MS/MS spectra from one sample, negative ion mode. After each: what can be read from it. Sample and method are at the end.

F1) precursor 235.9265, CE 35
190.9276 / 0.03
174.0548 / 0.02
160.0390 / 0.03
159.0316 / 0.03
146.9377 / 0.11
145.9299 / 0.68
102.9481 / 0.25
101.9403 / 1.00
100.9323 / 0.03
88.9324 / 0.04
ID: Reads as inorganic or metal-containing ion. RT 6.4 min.

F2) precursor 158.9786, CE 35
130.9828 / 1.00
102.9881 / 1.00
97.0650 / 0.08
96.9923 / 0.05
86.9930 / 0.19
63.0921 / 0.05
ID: Reads as magnesium adduct ion (MgC3H3O6-). RT 6.4 min.

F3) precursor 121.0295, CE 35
121.0287 / 1.00 "C7H5O2- (precursor)"
93.0336 / 0.03 "C6H5O- (CO lost)"
92.0262 / 0.25 "C6H4O-•"
77.0498 / 0.03
68.9886 / 0.04
ID: [M-H]- of C7H6O2; a weak lead is 4-hydroxybenzaldehyde, O=Cc1ccc(O)cc1 or something close to it. Class: Organooxygen compounds. RT 6.4 min.
Candidates for C7H6O2 [M-H]-, with the chance of each: 4-hydroxybenzaldehyde, O=Cc1ccc(O)cc1: 0.41; 3-Hydroxybenzaldehyde, O=Cc1cccc(O)c1: 0.13; 2-Hydroxybenzaldehyde, O=Cc1ccccc1O: 0.09; something else: 0.37

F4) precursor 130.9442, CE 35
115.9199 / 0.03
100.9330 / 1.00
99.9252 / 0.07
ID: Reads as inorganic or metal-containing ion. RT 6.4 min.

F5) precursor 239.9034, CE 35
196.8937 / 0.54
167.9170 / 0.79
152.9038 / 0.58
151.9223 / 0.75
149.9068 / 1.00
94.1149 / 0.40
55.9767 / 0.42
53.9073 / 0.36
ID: Reads as inorganic or metal-containing ion. RT 6.4 min.

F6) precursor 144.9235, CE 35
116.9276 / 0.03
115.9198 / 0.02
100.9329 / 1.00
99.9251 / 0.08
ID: Reads as inorganic or metal-containing ion. RT 6.4 min.

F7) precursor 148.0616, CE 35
148.0605 / 0.25 "C5H10NO4- (precursor)"
135.0531 / 0.17
120.0658 / 1.00 "C4H10NO3- (CO lost)"
70.0291 / 0.61 "C3H4NO- (C2H6O3 lost)"
ID: Best ion formula, uncertain: C5H10NO4-. RT 6.4 min.

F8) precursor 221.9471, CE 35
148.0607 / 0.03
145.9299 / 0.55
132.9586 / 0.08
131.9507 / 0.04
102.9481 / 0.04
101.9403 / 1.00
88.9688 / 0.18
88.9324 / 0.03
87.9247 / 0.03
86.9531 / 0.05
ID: Reads as inorganic or metal-containing ion. RT 6.4 min.

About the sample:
Species: Homo sapiens
MS platform: Thermo Fusion Tribrid Orbitrap
Sample metadata: treatment: none (non-IBD control); material: colon biopsy; clinical group: non-IBD control; factor: Control; chromatography: Reversed phase; ACQUITY UPLC CSH C18 (100 x 1 mm, 1.7 um); sample source: Biopsy
Study: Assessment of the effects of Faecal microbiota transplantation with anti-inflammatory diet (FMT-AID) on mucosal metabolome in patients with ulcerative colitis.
